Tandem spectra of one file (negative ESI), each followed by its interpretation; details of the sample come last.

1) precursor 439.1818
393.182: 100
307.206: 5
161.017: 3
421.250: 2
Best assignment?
Best ion formula, uncertain: C18H31O12-. Retention 41.3 min. Energy setting: 35.

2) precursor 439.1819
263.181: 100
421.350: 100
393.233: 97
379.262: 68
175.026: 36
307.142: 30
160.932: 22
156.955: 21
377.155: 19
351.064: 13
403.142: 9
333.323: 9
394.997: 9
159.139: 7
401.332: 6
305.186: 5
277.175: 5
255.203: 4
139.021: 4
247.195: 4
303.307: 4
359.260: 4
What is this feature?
Best ion formula, uncertain: C18H31O12-. A better scan would help confirm this. Some main peaks are unassigned, so the spectrum may be mixed. Retention 40.9 min. Energy setting: 35.

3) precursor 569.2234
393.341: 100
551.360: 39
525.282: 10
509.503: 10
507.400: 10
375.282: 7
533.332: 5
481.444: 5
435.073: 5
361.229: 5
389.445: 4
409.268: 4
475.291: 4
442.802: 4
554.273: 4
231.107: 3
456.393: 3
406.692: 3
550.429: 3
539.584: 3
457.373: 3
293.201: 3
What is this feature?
Best ion formula, uncertain: C27H37O13-. Another ion of the same compound would help confirm this. Some main peaks are unassigned, so the spectrum may be mixed. Retention 41.3 min. Energy setting: 35.

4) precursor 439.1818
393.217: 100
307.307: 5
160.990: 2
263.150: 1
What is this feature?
Best ion formula, uncertain: C18H31O12-. A better scan would help confirm this. Some main peaks are unassigned, so the spectrum may be mixed. Retention 41.3 min. Energy setting: 35.

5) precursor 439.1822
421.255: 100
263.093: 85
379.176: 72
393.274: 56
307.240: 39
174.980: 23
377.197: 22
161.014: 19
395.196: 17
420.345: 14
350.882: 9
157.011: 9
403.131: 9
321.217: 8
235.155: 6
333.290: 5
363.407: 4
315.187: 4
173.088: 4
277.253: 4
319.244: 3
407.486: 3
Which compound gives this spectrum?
Best ion formula, uncertain: C18H31O12-. A better scan would help confirm this. Some main peaks are unassigned, so the spectrum may be mixed. Retention 40.9 min. Energy setting: 35.

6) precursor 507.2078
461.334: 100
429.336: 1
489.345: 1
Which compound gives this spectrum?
Best ion formula, uncertain: C22H35O13-. Another ion of the same compound would help confirm this. Some main peaks are unassigned, so the spectrum may be mixed. Retention 41.2 min. Energy setting: 35.

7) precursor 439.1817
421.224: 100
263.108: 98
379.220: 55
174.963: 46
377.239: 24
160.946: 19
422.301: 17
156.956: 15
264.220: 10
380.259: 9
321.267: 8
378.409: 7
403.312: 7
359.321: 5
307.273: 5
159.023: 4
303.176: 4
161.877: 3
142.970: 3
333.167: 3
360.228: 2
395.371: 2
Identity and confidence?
Best ion formula, uncertain: C18H31O12-. Some main peaks are unassigned, so the spectrum may be mixed. Retention 41.0 min. Energy setting: 35.

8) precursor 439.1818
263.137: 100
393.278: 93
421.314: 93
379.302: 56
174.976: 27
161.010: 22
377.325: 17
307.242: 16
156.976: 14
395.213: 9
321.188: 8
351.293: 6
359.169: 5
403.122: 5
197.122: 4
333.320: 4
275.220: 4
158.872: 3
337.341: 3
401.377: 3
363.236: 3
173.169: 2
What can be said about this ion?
Best ion formula, uncertain: C18H31O12-. A better scan would help confirm this. Some main peaks are unassigned, so the spectrum may be mixed. Retention 40.9 min. Energy setting: 35.

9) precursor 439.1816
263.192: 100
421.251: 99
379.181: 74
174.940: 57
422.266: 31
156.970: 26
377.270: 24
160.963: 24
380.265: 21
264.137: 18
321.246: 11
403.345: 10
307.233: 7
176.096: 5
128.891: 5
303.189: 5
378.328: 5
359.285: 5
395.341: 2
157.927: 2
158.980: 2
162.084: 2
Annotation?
Best ion formula, uncertain: C18H31O12-. A better scan would help confirm this. Some main peaks are unassigned, so the spectrum may be mixed. Retention 41.1 min. Energy setting: 35.

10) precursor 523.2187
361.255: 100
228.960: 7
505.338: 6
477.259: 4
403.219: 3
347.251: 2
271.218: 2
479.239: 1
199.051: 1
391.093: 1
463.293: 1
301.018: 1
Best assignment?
Best ion formula, uncertain: C26H35O11-. A better scan would help confirm this. Some main peaks are unassigned, so the spectrum may be mixed. Retention 41.3 min. Energy setting: 35.

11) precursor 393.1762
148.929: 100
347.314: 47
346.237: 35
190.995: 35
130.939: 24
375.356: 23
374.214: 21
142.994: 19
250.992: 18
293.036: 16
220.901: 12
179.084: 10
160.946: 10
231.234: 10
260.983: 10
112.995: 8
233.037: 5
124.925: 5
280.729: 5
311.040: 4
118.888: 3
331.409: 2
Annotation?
Best ion formula, uncertain: C17H29O10-. Another ion of the same compound would help confirm this. Some main peaks are unassigned, so the spectrum may be mixed. Retention 41.2 min. Energy setting: 35.

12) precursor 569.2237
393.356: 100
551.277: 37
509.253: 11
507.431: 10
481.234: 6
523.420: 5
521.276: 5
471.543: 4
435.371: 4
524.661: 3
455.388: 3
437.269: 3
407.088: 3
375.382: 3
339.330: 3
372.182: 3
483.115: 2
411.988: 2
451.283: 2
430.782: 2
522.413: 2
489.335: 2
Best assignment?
Best ion formula, uncertain: C27H37O13-. Another ion of the same compound would help confirm this. Some main peaks are unassigned, so the spectrum may be mixed. Retention 41.3 min. Energy setting: 35.

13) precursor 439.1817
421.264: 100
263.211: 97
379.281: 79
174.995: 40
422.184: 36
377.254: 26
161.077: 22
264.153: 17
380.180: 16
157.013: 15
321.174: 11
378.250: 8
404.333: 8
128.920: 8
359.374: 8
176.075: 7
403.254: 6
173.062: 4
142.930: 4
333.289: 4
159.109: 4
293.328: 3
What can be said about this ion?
Best ion formula, uncertain: C18H31O12-. A better scan would help confirm this. Some main peaks are unassigned, so the spectrum may be mixed. Retention 41.0 min. Energy setting: 35.

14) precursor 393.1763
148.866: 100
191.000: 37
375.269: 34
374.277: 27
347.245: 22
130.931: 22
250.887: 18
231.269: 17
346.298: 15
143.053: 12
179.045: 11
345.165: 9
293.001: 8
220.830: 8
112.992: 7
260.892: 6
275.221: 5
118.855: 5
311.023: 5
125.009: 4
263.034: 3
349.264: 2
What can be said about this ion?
Best ion formula, uncertain: C17H29O10-. Another ion of the same compound would help confirm this. Some main peaks are unassigned, so the spectrum may be mixed. Retention 41.3 min. Energy setting: 35.

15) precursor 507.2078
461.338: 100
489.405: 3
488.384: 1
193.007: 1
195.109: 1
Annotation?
Best ion formula, uncertain: C22H35O13-. A better scan would help confirm this. Some main peaks are unassigned, so the spectrum may be mixed. Retention 41.2 min. Energy setting: 35.

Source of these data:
Listed for the study as a whole: Petroselinum crispum, blank sample
MS platform: LTQ-FT (Thermo Fisher Scientific)
This injection: organism: Petroselinum crispum; treatment: cultivation shelf grown, 15N labeled; tissue: shoot; cultivar: Paramount
Title: LC-MS analysis of parsley
